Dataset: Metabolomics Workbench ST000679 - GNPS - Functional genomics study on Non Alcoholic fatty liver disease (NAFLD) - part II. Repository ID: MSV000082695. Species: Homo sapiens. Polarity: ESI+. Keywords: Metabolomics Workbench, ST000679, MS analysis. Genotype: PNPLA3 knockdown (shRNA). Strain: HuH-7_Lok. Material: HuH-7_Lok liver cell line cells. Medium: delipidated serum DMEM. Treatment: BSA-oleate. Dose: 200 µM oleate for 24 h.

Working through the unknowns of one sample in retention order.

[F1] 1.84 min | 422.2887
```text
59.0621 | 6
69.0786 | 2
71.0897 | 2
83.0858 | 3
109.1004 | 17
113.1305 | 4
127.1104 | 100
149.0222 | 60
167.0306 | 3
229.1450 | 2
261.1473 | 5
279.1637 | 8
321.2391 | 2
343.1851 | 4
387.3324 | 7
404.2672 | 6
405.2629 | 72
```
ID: Mass differences fit NH3 to 405.2629. By mass alone: 109.1004 C8H13+.

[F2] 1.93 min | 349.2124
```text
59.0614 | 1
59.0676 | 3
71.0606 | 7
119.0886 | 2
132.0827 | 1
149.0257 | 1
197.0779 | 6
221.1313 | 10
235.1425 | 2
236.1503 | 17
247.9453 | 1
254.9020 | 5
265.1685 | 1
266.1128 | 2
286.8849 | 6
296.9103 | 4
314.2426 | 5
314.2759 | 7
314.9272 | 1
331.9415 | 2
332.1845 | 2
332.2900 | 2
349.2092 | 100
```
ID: Mass differences fit NH3 to 332.1845. By mass alone: 71.0606 C3H7N2+.

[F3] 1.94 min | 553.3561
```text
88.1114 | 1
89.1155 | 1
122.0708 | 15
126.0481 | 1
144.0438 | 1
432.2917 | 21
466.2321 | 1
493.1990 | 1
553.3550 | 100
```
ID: By mass alone: 122.0708 C6H8N3+, 88.1114 C5H14N+.

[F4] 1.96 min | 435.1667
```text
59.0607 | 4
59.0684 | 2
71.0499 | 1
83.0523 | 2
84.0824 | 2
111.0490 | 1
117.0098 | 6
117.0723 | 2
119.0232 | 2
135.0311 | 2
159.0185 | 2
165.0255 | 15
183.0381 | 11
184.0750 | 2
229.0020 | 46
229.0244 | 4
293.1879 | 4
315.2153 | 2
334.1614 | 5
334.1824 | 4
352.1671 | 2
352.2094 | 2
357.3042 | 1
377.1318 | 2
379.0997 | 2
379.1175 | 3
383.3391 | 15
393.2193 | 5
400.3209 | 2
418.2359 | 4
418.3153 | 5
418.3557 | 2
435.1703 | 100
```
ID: Ion formula probably C19H33O7P2+. A better scan would help confirm this.

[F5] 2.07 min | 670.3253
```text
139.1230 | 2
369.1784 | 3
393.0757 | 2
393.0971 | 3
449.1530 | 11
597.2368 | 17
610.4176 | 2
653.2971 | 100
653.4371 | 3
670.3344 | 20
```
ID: Mass differences fit NH3 to 653.2971. Tentative formulas, best first: C42H44N3O5+ (score 0.10, explains 86%).

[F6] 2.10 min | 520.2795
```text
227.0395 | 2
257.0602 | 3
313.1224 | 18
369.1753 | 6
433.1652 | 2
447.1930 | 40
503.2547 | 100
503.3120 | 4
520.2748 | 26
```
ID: Unknown.

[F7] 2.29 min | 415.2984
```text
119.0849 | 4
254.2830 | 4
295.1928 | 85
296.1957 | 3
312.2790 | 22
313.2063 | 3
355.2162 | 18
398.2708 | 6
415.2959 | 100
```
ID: Tentative formulas, best first: C25H39N2O3+ (score 0.26, explains 63%).

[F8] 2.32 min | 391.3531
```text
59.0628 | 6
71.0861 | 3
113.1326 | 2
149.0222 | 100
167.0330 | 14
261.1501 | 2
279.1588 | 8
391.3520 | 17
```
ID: Composition C21H47N2O4+; not identified further. Another ion of the same compound would help confirm this.

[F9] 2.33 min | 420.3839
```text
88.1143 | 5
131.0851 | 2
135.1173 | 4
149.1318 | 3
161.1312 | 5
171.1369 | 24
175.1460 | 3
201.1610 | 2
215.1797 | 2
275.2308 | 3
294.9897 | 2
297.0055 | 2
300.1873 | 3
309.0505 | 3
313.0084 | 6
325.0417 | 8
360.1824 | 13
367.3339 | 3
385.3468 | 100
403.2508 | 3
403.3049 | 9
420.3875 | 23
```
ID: Mass differences fit H2O + NH3 to 385.3468. C27H50NO2+; most likely C27H46O2 as [M+NH4]+. No structure assigned. (p = 0.73).
Ranked candidates for C27H46O2 [M+NH4]+: 15alpha-Hydroxycholestene, CC(C)CCCC(C)C1CC(O)C2=C3CCC4CC(O)CCC4(C)C3CCC21C (6%); 26-hydroxycholesterol, CC(CO)CCCC(C)C1CCC2C3CC=C4CC(O)CCC4(C)C3CCC12C (6%); 21-phenyl heneicosanoic acid, O=C(O)CCCCCCCCCCCCCCCCCCCCc1ccccc1 (6%); something else (82%)

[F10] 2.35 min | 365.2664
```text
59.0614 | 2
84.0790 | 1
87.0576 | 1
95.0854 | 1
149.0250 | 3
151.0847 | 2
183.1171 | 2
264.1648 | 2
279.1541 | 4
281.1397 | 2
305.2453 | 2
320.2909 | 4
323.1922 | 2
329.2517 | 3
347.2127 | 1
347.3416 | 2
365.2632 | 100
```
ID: Mass differences fit C2H4O2 to 305.2453. By mass alone: 95.0854 C7H11+.

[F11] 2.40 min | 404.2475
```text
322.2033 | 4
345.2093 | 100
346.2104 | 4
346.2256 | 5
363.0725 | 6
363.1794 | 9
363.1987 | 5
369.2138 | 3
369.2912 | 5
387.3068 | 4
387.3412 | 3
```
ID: Tentative formulas, best first: C20H38NO5S+ (score 0.20, explains 42%).

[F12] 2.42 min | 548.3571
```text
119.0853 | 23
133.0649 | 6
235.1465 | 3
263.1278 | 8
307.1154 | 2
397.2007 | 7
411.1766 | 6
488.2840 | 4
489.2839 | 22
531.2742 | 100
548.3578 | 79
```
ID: Mass differences fit C3H9N to 489.2839. By mass alone: 119.0853 C9H11+.

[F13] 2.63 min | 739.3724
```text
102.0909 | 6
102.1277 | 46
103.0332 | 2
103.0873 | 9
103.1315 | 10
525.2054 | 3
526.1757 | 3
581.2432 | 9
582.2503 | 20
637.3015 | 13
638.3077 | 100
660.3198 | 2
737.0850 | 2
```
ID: By mass alone: 103.0873 C4H11N2O+, 102.1277 C6H16N+. Tentative formulas, best first: C43H55N4O3S2+ (score 0.15, explains 90%).

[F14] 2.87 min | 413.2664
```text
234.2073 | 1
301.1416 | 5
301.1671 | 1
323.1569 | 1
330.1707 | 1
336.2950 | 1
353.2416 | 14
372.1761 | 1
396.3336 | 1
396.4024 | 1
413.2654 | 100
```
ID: Ion formula probably C24H38NaO4+. A better scan would help confirm this.

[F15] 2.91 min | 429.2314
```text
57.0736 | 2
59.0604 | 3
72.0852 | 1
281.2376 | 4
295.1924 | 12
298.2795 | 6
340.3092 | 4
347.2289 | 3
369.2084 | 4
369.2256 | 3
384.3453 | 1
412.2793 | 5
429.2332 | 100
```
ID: Mass differences fit C2H4O2 to 369.2084. By mass alone: 59.0604 C2H7N2+.

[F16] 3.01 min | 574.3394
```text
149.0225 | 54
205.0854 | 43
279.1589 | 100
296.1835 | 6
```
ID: Tentative formulas, best first: C32H48NO8+ (score 0.27, explains 90%).
